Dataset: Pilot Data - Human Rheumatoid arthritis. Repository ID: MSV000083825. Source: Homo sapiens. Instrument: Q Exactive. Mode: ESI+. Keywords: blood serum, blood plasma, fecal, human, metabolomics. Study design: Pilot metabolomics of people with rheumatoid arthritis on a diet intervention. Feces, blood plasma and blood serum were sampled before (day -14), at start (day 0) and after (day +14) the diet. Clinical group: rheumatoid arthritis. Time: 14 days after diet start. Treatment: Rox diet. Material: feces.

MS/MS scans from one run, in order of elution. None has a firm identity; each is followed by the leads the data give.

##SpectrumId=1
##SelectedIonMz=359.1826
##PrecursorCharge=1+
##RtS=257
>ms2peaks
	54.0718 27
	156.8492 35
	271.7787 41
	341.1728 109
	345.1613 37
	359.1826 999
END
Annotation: Tentative composition C19H28NaO5+.

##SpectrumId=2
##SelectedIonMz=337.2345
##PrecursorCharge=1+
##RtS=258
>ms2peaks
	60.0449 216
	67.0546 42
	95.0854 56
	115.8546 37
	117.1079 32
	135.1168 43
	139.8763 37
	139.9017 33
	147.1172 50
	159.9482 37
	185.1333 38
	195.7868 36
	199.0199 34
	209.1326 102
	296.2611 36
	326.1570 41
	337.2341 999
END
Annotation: Small ions: 135.1168 C10H15+, 95.0854 C7H11+, 67.0546 C5H7+, 60.0449 C2H6NO+. No confident formula. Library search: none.

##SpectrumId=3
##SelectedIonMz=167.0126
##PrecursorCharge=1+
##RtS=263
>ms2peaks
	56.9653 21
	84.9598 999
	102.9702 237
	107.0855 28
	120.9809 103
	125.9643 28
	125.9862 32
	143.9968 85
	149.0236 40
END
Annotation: Reads as inorganic or metal-containing ion.

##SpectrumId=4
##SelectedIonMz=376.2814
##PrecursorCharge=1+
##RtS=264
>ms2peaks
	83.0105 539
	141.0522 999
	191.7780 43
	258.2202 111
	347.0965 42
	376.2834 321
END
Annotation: C21H39NNaO3+; most likely C21H39NO3 as [M+Na]+. No structure assigned. Another ion of the same compound would help confirm this.
Peaks:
  m/z 83.0105 C2H4NaO2+
  m/z 141.0522 C5H10NaO3+
  m/z 258.2202 C16H29NNa+
  m/z 376.2834 precursor

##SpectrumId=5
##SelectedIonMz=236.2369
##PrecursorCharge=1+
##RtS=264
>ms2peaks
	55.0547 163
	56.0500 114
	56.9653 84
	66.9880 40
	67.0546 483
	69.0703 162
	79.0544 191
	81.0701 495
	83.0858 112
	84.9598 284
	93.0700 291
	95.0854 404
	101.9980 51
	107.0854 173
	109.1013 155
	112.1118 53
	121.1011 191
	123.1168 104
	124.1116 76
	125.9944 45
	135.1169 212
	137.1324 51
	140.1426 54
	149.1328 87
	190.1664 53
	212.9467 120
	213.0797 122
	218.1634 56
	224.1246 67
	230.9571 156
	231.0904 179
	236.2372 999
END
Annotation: C16H30N+; most likely C16H29N as [M+H]+. No structure assigned.
Peaks:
  m/z 55.0547 C4H7+
  m/z 56.0500 C3H6N+
  m/z 67.0546 C5H7+
  m/z 69.0703 C5H9+
  m/z 79.0544 C6H7+
  m/z 81.0701 C6H9+
  m/z 83.0858 C6H11+
  m/z 93.0700 C7H9+
  m/z 95.0854 C7H11+
  m/z 107.0854 C8H11+
  m/z 109.1013 C8H13+
  m/z 112.1118 C7H14N+
  m/z 121.1011 C9H13+
  m/z 123.1168 C9H15+
  m/z 124.1116 C8H14N+
  m/z 135.1169 C10H15+
  m/z 137.1324 C10H17+ loss of C6H13N
  m/z 140.1426 C9H18N+ loss of C7H12
  m/z 149.1328 C11H17+ loss of C5H13N
  m/z 236.2372 precursor
Candidates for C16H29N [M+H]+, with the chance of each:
  0.12 CCCCC=CC=CC=CCCCCCCN (in silico)
  0.88 none of these

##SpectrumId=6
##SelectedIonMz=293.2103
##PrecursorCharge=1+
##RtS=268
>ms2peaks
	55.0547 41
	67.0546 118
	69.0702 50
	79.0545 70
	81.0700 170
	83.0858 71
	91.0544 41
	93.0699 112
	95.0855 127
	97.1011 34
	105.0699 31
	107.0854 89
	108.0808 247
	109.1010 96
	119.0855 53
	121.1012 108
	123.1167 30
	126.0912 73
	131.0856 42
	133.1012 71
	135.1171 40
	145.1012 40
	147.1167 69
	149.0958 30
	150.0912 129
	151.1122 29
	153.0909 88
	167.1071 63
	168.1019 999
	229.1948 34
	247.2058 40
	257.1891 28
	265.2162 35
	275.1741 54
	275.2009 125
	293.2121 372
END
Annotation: Ion formula C18H29O3+; adduct and structure open. Much of the strong signal is not assigned to this ion.

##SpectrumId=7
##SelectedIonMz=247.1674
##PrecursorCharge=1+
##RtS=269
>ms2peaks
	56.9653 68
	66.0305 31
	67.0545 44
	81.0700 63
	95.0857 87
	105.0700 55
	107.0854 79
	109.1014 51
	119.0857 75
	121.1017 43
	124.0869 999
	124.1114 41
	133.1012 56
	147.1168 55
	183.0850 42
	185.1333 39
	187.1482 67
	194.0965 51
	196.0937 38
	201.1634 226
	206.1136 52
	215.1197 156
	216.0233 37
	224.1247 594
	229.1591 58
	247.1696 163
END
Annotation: Tentative composition C12H19N6+. This spectrum alone may not be enough to confirm it.
Peaks:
  m/z 67.0545 C5H7+
  m/z 81.0700 C6H9+
  m/z 95.0857 C7H11+
  m/z 105.0700 C8H9+
  m/z 107.0854 C8H11+
  m/z 109.1014 C8H13+
  m/z 124.0869 C6H10N3+
  m/z 124.1114 C8H14N+

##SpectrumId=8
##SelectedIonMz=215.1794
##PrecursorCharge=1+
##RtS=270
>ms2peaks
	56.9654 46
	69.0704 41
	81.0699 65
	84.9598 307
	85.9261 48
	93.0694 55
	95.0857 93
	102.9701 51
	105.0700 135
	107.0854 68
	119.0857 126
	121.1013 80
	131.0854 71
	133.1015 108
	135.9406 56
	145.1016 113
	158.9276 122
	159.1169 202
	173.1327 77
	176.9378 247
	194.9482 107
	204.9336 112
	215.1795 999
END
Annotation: Tentative composition C16H23+.
Peaks:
  m/z 69.0704 C5H9+
  m/z 81.0699 C6H9+
  m/z 93.0694 C7H9+
  m/z 95.0857 C7H11+
  m/z 105.0700 C8H9+
  m/z 107.0854 C8H11+
  m/z 119.0857 C9H11+ loss of C7H12
  m/z 121.1013 C9H13+ loss of C7H10
  m/z 131.0854 C10H11+ loss of C6H12
  m/z 133.1015 C10H13+ loss of C6H10
  m/z 145.1016 C11H13+ loss of C5H10
  m/z 159.1169 C12H15+ loss of C4H8
  m/z 173.1327 C13H17+ loss of C3H6
  m/z 215.1795 precursor
